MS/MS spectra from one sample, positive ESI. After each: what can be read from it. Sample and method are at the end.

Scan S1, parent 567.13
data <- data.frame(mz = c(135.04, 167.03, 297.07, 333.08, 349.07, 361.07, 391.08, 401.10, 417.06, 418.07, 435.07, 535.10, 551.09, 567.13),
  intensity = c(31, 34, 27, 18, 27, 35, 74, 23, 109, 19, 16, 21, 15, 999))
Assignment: Fragment formulas: 391.08 C22H15O7+, 361.07 C21H13O6+. [M+H]+ of C32H22O10; a weak lead is putraflavone, COc1ccc(-c2cc(=O)c3c(O)cc(O)c(-c4cc(-c5cc(=O)c6c(O)cc(OC)cc6o5)ccc4O)c3o2)cc1 or something close to it. Class: Flavonoids. Confidence 0.52. Eluted at 3.7 min.
Structure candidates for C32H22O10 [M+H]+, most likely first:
putraflavone, COc1ccc(-c2cc(=O)c3c(O)cc(O)c(-c4cc(-c5cc(=O)c6c(O)cc(OC)cc6o5)ccc4O)c3o2)cc1 20%
other 80%

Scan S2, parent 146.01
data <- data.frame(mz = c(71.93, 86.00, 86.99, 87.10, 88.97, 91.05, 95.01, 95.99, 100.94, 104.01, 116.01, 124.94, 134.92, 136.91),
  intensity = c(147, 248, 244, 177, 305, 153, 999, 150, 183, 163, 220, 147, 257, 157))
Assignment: Likely inorganic or metal-containing ion. This scan alone may not settle the call. Confidence 0.58. Eluted at 3.8 min.

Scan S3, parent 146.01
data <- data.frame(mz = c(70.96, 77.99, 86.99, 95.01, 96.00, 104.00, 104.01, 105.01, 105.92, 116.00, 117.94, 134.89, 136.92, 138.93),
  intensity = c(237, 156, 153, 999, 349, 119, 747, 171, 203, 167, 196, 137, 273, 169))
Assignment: Likely inorganic or metal-containing ion. This scan alone may not settle the call. Confidence 0.73. Eluted at 3.8 min.

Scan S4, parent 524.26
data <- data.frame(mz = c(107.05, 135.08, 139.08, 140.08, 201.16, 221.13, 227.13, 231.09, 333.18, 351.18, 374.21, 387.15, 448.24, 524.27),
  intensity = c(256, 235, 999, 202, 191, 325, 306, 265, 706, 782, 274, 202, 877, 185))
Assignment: Tentative composition C28H39NNaO7+. This ion alone may not settle the call. Confidence 0.73. Eluted at 3.9 min.

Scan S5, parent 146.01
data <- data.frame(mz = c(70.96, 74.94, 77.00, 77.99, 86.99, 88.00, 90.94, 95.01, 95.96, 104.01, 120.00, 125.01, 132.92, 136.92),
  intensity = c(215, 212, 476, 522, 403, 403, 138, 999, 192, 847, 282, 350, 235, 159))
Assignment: Likely inorganic or metal-containing ion. This scan alone may not settle the call. Confidence 0.73. Eluted at 4.0 min.

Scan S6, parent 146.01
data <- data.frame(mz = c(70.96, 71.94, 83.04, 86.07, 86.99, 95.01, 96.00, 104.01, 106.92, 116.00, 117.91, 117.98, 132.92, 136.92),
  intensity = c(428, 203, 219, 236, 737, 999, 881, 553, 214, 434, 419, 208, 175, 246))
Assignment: Likely inorganic or metal-containing ion. This scan alone may not settle the call. Confidence 0.67. Eluted at 4.1 min.

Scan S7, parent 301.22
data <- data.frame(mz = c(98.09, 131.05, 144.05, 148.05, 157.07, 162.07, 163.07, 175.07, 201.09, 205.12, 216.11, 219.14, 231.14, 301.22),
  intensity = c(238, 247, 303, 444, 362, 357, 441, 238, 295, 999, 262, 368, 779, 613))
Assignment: Fragments: 231.14 C15H19O2+, 219.14 C14H19O2+, 205.12 C13H17O2+, 163.07 C10H11O2+. Tentative composition C20H29O2+. Confidence 0.78. Eluted at 4.2 min.

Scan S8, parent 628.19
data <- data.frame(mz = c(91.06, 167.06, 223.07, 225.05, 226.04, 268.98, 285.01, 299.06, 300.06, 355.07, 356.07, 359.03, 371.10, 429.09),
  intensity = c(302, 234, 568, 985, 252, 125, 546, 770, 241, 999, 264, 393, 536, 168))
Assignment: Likely siloxane background ion. Confidence 0.95. Eluted at 5.1 min.

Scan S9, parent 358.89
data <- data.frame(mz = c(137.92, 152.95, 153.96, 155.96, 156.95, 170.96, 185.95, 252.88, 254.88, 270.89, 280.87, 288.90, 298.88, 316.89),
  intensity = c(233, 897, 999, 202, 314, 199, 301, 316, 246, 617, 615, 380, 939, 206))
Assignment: Likely inorganic or metal-containing ion. This scan alone may not settle the call. Confidence 0.78. Eluted at 5.7 min.

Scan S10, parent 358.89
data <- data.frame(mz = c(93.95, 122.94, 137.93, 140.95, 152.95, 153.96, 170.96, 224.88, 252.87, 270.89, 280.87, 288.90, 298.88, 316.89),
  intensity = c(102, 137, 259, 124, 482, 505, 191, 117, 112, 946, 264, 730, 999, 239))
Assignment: Likely inorganic or metal-containing ion. Confidence 0.80. Eluted at 5.7 min.

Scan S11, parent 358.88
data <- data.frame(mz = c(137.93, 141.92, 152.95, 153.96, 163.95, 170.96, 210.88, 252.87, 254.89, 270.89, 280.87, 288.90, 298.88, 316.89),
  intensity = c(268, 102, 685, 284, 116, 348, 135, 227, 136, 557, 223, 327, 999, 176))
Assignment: Likely inorganic or metal-containing ion. This scan alone may not settle the call. Confidence 0.78. Eluted at 5.7 min.

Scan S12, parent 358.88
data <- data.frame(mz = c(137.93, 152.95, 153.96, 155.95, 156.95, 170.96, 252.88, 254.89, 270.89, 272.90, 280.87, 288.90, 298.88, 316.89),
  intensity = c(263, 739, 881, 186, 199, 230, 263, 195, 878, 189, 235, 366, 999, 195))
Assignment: Likely inorganic or metal-containing ion. Confidence 0.80. Eluted at 5.9 min.

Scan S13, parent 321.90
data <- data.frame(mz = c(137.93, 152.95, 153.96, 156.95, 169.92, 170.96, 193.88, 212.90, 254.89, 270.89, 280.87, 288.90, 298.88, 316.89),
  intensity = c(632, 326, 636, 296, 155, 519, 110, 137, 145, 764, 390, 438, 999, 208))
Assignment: Likely inorganic or metal-containing ion. This scan alone may not settle the call. Confidence 0.62. Eluted at 6.0 min.

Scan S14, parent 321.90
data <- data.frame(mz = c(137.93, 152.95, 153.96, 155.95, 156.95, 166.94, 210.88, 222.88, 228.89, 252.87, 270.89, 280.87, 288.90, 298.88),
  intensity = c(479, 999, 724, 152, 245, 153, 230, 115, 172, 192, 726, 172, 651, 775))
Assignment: Likely inorganic or metal-containing ion. This scan alone may not settle the call. Confidence 0.58. Eluted at 6.0 min.

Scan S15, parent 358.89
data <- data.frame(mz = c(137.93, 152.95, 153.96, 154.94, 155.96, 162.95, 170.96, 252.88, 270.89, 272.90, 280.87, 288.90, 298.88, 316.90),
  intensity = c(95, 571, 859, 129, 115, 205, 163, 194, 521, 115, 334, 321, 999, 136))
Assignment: Reads as iron adduct ion (FeC5H5NO12S+). Confidence 0.67. Eluted at 6.0 min.

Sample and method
MS platform: Maxis II HD Bruker q-TOF
Preparation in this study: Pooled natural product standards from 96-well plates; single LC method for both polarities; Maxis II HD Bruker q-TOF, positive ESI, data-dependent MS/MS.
Run type: standard
Project: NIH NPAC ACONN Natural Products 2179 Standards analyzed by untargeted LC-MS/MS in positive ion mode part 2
